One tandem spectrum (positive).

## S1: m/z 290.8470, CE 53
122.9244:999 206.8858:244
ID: Reads as inorganic or metal-containing ion. Confidence 0.80.
